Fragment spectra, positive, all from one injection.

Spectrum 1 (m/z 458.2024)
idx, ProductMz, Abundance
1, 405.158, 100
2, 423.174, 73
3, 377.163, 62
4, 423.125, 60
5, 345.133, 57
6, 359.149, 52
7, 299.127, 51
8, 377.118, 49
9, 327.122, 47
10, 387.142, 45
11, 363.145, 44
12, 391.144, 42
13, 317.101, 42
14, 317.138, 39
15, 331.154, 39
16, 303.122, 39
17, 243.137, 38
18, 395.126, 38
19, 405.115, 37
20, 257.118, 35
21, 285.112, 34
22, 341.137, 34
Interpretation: Likely formula C21H28O10 ([M+NH4]+, ion C21H32NO10+). Elutes at 4.9 min.

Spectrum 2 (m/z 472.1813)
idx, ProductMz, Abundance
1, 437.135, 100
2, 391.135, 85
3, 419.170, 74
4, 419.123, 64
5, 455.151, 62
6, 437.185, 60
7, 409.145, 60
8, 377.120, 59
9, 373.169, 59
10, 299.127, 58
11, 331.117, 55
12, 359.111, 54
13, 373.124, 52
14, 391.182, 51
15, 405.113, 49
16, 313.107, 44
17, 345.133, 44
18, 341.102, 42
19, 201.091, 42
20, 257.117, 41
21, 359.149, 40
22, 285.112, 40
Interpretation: Ion formula C21H30NO11+; adduct and structure open. Elutes at 4.9 min.
Fragment ions: 359.149 C20H23O6+ (loss of CH7NO5); 359.111 C19H19O7+ (loss of C2H11NO4); 345.133 C19H21O6+ (loss of C2H9NO5); 341.102 C19H17O6+ (loss of C2H13NO5); 331.117 C18H19O6+ (loss of C3H11NO5); 313.107 C18H17O5+ (loss of C3H13NO6); 299.127 C18H19O4+ (loss of C3H11NO7); 257.117 C16H17O3+; 201.091 C13H13O2+

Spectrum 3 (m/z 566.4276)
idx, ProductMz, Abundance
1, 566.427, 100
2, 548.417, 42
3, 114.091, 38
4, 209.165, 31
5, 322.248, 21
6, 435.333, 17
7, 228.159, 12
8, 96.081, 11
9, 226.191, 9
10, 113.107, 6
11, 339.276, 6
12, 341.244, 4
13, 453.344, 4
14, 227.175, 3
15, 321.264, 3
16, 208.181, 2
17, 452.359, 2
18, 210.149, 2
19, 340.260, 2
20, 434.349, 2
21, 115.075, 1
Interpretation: Tentatively O=C1CCCCCNC(=O)CCCCCNC(=O)CCCCCNC(=O)CCCCCNC(=O)CCCCCN1 (C30H55N5O5, [M+H]+). Elutes at 4.9 min.
Possible structures for C30H55N5O5 [M+H]+ (probability): O=C1CCCCCNC(=O)CCCCCNC(=O)CCCCCNC(=O)CCCCCNC(=O)CCCCCN1 58%; none of these 42%
Fragment ions: 566.427 precursor; 548.417 C30H54N5O4+ (loss of H2O); 453.344 C24H45N4O4+ (loss of C6H11NO); 452.359 C24H46N5O3+ (loss of C6H10O2); 435.333 C24H43N4O3+ (loss of C6H13NO2); 341.244 C18H33N2O4+; 339.276 C18H35N4O2+; 322.248 C18H32N3O2+; 228.159 C12H22NO3+; 227.175 C12H23N2O2+; 226.191 C12H24N3O+; 210.149 C12H20NO2+; 209.165 C12H21N2O+; 208.181 C12H22N3+; 114.091 C6H12NO+; 113.107 C6H13N2+; 96.081 C6H10N+

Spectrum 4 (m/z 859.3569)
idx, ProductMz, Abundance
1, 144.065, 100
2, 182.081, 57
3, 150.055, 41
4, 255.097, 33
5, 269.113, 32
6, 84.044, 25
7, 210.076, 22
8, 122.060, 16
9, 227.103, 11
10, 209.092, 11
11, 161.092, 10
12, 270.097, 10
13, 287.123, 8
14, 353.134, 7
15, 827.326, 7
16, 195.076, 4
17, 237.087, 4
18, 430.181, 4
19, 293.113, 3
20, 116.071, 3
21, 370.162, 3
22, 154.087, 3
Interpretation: Best ion formula, uncertain: C36H55N6O18+. Elutes at 4.9 min.
Fragment ions: 287.123 C12H19N2O6+; 270.097 C12H16NO6+; 269.113 C12H17N2O5+; 255.097 C11H15N2O5+; 210.076 C10H12NO4+; 209.092 C10H13N2O3+; 195.076 C9H11N2O3+; 182.081 C9H12NO3+; 161.092 C6H13N2O3+; 150.055 C8H8NO2+; 144.065 C6H10NO3+; 122.060 C7H8NO+; 84.044 C4H6NO+

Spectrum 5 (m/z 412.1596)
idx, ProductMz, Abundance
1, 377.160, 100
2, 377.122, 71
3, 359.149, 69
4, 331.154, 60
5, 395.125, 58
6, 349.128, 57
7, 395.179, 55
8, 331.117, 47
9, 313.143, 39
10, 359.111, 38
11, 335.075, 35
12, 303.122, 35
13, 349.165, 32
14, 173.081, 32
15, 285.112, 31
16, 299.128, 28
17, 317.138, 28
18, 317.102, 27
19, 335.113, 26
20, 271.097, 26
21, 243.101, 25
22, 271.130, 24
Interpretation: Likely formula C19H22O9 ([M+NH4]+, ion C19H26NO9+). Elutes at 4.9 min.
Fragment ions: 377.122 C19H21O8+ (loss of H2O + NH3); 359.111 C19H19O7+ (loss of 2 H2O + NH3); 349.128 C18H21O7+ (loss of CH5NO2); 335.113 C17H19O7+ (loss of C2H7NO2); 335.075 C16H15O8+ (loss of C3H11NO); 331.117 C18H19O6+ (loss of CH7NO3); 317.138 C18H21O5+ (loss of CH5NO4); 317.102 C17H17O6+ (loss of C2H9NO3); 303.122 C17H19O5+ (loss of C2H7NO4); 299.128 C18H19O4+ (loss of CH7NO5); 285.112 C17H17O4+ (loss of C2H9NO5); 271.097 C16H15O4+ (loss of C3H11NO5); 243.101 C15H15O3+ (loss of C4H11NO6); 173.081 C8H13O4+

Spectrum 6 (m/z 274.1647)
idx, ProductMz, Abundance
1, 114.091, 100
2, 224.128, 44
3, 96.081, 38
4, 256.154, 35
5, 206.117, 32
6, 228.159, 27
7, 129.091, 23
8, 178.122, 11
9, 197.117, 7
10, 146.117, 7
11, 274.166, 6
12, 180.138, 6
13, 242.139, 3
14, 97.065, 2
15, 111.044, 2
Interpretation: Tentatively 6-[(6-methoxy-6-oxohexyl)amino]-6-oxohexanoic acid, COC(=O)CCCCCNC(=O)CCCCC(=O)O (C13H23NO5, [M+H]+). Class: Fatty Acyls. Elutes at 4.9 min.
Possible structures for C13H23NO5 [M+H]+ (probability): 6-[(6-methoxy-6-oxohexyl)amino]-6-oxohexanoic acid, COC(=O)CCCCCNC(=O)CCCCC(=O)O 67%; none of these 33%
Fragment ions: 274.166 precursor; 256.154 C13H22NO4+ (loss of H2O); 228.159 C12H22NO3+ (loss of CH2O2); 224.128 C12H18NO3+ (loss of CH6O2); 206.117 C12H16NO2+ (loss of CH8O3); 197.117 C11H17O3+ (loss of C2H7NO2); 180.138 C11H18NO+ (loss of C2H6O4); 178.122 C11H16NO+ (loss of C2H8O4); 146.117 C7H16NO2+ (loss of C6H8O3); 129.091 C7H13O2+ (loss of C6H11NO3); 114.091 C6H12NO+ (loss of C7H12O4); 96.081 C6H10N+ (loss of C7H14O5)

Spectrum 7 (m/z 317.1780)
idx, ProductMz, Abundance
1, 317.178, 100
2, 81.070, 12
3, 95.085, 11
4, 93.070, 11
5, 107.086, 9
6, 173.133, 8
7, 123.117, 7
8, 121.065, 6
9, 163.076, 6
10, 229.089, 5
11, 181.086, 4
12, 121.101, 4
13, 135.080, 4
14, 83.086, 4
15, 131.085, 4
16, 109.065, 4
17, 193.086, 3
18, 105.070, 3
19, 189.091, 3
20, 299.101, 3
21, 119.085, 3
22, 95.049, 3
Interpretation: Fragments with one fitting formula: 173.133 C13H17+, 131.085 C10H11+, 123.117 C9H15+, 121.101 C9H13+, 119.085 C9H11+, 109.065 C7H9O+, 107.086 C8H11+, 105.070 C8H9+, 95.085 C7H11+, 95.049 C6H7O+, 93.070 C7H9+, 83.086 C6H11+, 81.070 C6H9+. Tentative formulas, best first: C16H29O4S+ (score 0.35, explains 89%). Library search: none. Elutes at 4.9 min.

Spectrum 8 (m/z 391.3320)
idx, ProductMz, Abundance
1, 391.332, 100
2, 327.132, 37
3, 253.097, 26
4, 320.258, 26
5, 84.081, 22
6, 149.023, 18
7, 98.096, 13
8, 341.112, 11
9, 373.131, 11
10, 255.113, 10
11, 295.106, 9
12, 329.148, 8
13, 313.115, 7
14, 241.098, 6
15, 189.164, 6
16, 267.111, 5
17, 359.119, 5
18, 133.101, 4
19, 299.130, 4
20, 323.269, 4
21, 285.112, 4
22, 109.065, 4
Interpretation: Precursor loses C5H8 to 323.269. Fragments with one fitting formula: 133.101 C10H13+, 109.065 C7H9O+, 98.096 C6H12N+, 84.081 C5H10N+. Possible markers: 84.081 (lysine or pipecolate immonium). Formula: undetermined. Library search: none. Elutes at 4.9 min.

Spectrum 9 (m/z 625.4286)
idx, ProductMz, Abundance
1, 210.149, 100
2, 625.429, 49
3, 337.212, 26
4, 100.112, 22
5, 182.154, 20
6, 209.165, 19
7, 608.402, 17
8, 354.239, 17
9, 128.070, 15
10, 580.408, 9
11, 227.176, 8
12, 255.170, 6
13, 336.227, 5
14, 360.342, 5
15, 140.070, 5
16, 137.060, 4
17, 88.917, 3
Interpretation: Likely formula C31H56N6O7 ([M+H]+, ion C31H57N6O7+). Elutes at 5.0 min.
Fragment ions: 625.429 precursor; 608.402 C31H54N5O7+ (loss of NH3); 580.408 C30H54N5O6+ (loss of CH3NO); 354.239 C18H32N3O4+; 337.212 C18H29N2O4+; 336.227 C18H30N3O3+; 255.170 C13H23N2O3+; 227.176 C12H23N2O2+; 210.149 C12H20NO2+; 209.165 C12H21N2O+; 182.154 C11H20NO+; 140.070 C7H10NO2+; 137.060 C8H9O2+; 128.070 C6H10NO2+; 100.112 C6H14N+

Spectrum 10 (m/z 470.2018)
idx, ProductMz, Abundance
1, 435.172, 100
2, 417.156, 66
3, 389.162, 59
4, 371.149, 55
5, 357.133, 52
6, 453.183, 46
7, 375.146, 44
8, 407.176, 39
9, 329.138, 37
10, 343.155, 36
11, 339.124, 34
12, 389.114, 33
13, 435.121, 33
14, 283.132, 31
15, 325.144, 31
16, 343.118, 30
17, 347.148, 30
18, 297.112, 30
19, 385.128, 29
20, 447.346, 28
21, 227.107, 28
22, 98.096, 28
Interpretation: Ion formula C22H32NO10+; adduct and structure open. Elutes at 5.0 min.

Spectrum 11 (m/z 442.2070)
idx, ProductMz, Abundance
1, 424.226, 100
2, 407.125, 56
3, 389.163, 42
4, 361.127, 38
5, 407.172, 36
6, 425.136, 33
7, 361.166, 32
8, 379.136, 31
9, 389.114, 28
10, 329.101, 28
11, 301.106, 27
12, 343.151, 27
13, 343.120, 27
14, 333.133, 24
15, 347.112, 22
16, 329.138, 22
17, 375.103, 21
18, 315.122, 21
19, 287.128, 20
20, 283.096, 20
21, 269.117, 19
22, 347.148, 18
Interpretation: Ion formula C21H32NO9+; adduct and structure open. A better scan would help confirm this. Elutes at 5.0 min.

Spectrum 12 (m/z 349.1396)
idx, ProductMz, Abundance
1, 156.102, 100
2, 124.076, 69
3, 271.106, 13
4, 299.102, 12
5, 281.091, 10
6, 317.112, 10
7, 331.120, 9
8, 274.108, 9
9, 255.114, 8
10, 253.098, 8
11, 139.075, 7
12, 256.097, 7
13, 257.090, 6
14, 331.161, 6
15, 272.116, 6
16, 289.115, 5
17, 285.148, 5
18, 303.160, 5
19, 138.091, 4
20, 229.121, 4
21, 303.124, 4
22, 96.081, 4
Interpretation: Best ion formula, uncertain: C17H21N2O6+. The call may need more than this one scan. Elutes at 5.0 min.
Fragment ions: 317.112 C16H17N2O5+ (loss of CH4O); 299.102 C16H15N2O4+ (loss of CH6O2); 281.091 C16H13N2O3+ (loss of CH8O3); 274.108 C15H16NO4+ (loss of C2H5NO2); 256.097 C15H14NO3+ (loss of C2H7NO3); 255.114 C15H15N2O2+ (loss of C2H6O4); 156.102 C8H14NO2+ (loss of C9H7NO4); 139.075 C8H11O2+; 138.091 C8H12NO+; 124.076 C7H10NO+; 96.081 C6H10N+

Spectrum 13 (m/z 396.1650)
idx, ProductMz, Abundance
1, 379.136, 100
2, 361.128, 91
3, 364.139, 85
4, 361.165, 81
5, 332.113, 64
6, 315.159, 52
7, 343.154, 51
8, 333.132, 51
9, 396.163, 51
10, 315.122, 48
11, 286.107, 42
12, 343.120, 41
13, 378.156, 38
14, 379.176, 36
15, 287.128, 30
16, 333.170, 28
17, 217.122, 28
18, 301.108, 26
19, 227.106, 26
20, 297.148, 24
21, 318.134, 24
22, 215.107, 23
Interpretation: Ion formula C19H26NO8+; adduct and structure open. Elutes at 5.0 min.
Fragment ions: 396.163 precursor; 378.156 C19H24NO7+ (loss of H2O); 364.139 C18H22NO7+ (loss of CH4O); 361.128 C19H21O7+ (loss of H2O + NH3); 333.132 C18H21O6+ (loss of CH5NO2); 332.113 C17H18NO6+ (loss of C2H8O2); 318.134 C17H20NO5+ (loss of C2H6O3); 315.122 C18H19O5+ (loss of CH7NO3); 301.108 C17H17O5+ (loss of C2H9NO3); 287.128 C17H19O4+ (loss of C2H7NO4); 286.107 C16H16NO4+ (loss of C3H10O4); 227.106 C15H15O2+ (loss of C4H11NO6); 217.122 C14H17O2+ (loss of C5H9NO6); 215.107 C14H15O2+ (loss of C5H11NO6)

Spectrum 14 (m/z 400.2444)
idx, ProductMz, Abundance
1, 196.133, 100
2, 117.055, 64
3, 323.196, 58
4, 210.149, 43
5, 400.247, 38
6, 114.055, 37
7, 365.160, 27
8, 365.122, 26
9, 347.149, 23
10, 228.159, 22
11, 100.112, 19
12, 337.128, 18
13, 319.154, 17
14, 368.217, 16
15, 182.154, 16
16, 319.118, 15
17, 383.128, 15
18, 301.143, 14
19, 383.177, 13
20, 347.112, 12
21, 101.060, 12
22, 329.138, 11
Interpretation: Precursor loses CH4O to 368.217. Fragments with one fitting formula: 117.055 C5H9O3+, 114.055 C5H8NO2+, 101.060 C5H9O2+, 100.112 C6H14N+. Tentative formulas, best first: C19H34N3O6+ (score 0.20, explains 58%). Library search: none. Elutes at 5.1 min.

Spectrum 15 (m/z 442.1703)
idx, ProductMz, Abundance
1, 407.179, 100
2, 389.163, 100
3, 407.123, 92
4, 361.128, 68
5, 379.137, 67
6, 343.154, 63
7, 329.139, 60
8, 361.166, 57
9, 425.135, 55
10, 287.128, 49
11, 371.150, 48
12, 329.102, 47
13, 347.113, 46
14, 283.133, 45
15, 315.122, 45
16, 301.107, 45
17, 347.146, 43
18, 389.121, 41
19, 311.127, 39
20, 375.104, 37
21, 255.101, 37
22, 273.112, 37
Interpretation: Ion formula C20H28NO10+; adduct and structure open. Elutes at 5.1 min.
Fragment ions: 361.128 C19H21O7+ (loss of CH7NO3); 347.113 C18H19O7+ (loss of C2H9NO3); 329.139 C19H21O5+ (loss of CH7NO5); 329.102 C18H17O6+ (loss of C2H11NO4); 315.122 C18H19O5+ (loss of C2H9NO5); 311.127 C19H19O4+ (loss of CH9NO6); 301.107 C17H17O5+ (loss of C3H11NO5); 287.128 C17H19O4+ (loss of C3H9NO6); 283.133 C18H19O3+ (loss of C2H9NO7); 273.112 C16H17O4+ (loss of C4H11NO6)

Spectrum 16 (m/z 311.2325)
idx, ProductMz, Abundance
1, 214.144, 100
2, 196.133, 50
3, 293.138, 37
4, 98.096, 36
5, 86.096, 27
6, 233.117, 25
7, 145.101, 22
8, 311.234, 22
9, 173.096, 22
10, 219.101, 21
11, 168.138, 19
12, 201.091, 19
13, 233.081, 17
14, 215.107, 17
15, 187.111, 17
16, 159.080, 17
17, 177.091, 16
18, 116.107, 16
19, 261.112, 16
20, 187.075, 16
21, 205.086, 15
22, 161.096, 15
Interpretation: Fragments with one fitting formula: 168.138 C10H18NO+, 145.101 C11H13+, 116.107 C6H14NO+, 98.096 C6H12N+, 86.096 C5H12N+. Possible markers: 86.096 (leucine or isoleucine immonium). Formula: undetermined. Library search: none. Elutes at 5.2 min.

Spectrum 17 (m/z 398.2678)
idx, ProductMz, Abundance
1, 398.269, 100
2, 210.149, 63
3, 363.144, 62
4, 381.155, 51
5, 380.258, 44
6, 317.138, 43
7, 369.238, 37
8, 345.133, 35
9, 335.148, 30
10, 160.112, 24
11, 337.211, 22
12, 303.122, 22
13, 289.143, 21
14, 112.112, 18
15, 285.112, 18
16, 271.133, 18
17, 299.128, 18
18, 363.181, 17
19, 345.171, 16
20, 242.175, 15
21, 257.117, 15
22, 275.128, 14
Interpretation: Ion formula C25H36NO3+; adduct and structure open. A better scan would help confirm this. Elutes at 5.2 min.

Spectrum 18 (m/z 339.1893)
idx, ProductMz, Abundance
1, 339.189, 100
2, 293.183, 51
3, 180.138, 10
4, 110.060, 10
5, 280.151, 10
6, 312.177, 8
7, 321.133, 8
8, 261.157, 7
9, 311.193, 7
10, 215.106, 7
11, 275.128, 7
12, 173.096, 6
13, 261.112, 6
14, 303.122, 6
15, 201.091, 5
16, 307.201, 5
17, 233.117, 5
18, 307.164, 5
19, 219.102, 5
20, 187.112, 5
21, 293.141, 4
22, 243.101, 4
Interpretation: Precursor loses CH2O2 to 293.183. Fragments with one fitting formula: 110.060 C6H8NO+. Formula: undetermined. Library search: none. Elutes at 5.2 min.

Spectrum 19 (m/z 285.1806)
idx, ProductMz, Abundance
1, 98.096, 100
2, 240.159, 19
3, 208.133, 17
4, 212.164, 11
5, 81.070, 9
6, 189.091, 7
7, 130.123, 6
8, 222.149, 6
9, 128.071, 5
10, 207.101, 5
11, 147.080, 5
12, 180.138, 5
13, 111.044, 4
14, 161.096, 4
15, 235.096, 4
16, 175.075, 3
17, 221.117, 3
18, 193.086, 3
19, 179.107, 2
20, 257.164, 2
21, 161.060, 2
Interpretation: Precursor loses CH3NO to 240.159. Tentative formulas, best first: C14H25N2O4+ (score 0.63, explains 94%). If right, neutral C14H24N2O4, [M+H]+. Assuming C14H25N2O4+: fragments: 240.159 C13H22NO3+, 222.149 C13H20NO2+, 212.164 C12H22NO2+, 208.133 C12H18NO2+, 207.101 C12H15O3+, 189.091 C12H13O2+, 180.138 C11H18NO+, 147.080 C10H11O+, 130.123 C7H16NO+, 128.071 C6H10NO2+, 98.096 C6H12N+, 81.070 C6H9+. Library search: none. Elutes at 5.2 min.

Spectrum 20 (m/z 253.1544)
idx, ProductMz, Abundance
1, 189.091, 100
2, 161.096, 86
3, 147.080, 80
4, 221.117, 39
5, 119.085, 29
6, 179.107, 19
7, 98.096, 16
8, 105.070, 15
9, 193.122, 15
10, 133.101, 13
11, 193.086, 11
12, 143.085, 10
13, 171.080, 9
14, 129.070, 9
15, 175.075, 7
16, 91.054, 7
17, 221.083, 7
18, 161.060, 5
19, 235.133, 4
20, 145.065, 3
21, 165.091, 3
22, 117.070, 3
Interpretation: Tentative formulas, best first: C13H21N2O3+ (score 0.70, explains 95%). If right, neutral C13H20N2O3, [M+H]+. Assuming C13H21N2O3+: peaks explained: 193.122 C12H17O2+, 193.086 C11H13O3+, 189.091 C12H13O2+, 179.107 C11H15O2+, 175.075 C11H11O2+, 171.080 C12H11O+, 161.096 C11H13O+, 161.060 C10H9O2+, 147.080 C10H11O+, 143.085 C11H11+, 133.101 C10H13+, 129.070 C10H9+, 119.085 C9H11+, 105.070 C8H9+, 98.096 C6H12N+, 91.054 C7H7+. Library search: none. Elutes at 5.2 min.

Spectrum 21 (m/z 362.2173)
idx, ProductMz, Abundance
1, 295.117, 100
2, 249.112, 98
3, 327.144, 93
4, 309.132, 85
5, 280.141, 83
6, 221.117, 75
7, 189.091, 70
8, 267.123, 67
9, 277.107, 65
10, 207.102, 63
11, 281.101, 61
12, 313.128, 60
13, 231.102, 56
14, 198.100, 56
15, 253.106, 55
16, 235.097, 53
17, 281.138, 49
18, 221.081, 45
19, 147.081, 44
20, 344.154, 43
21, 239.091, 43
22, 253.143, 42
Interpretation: Likely calcium adduct ion: CaC12H35N4O4Na+. Elutes at 5.3 min.

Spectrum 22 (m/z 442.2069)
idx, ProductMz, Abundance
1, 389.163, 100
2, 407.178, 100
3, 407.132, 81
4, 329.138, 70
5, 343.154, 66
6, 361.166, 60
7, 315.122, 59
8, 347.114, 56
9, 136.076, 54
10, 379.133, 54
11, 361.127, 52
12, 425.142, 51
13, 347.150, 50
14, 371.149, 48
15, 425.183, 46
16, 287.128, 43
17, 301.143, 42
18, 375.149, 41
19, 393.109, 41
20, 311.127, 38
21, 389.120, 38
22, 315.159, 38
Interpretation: Ion formula C21H32NO9+; adduct and structure open. Elutes at 5.3 min.
Fragment ions: 371.149 C21H23O6+ (loss of H9NO3); 361.127 C19H21O7+ (loss of C2H11NO2); 347.150 C19H23O6+ (loss of C2H9NO3); 347.114 C18H19O7+ (loss of C3H13NO2); 343.154 C20H23O5+ (loss of CH9NO4); 329.138 C19H21O5+ (loss of C2H11NO4); 315.159 C19H23O4+ (loss of C2H9NO5); 315.122 C18H19O5+ (loss of C3H13NO4); 311.127 C19H19O4+ (loss of C2H13NO5); 301.143 C18H21O4+ (loss of C3H11NO5)

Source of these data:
Source given for the study: environmental samples
Acquired on: Q Exactive
Study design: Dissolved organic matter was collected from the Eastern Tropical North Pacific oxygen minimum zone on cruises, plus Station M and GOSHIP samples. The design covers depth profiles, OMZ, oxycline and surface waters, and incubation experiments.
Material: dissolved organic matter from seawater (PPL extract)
Extract: solid phase extraction (PPL), methanol
Method: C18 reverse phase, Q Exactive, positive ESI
Project: Lab ETNP 2017 and 2018
Keywords: DOM, marine metabolomes
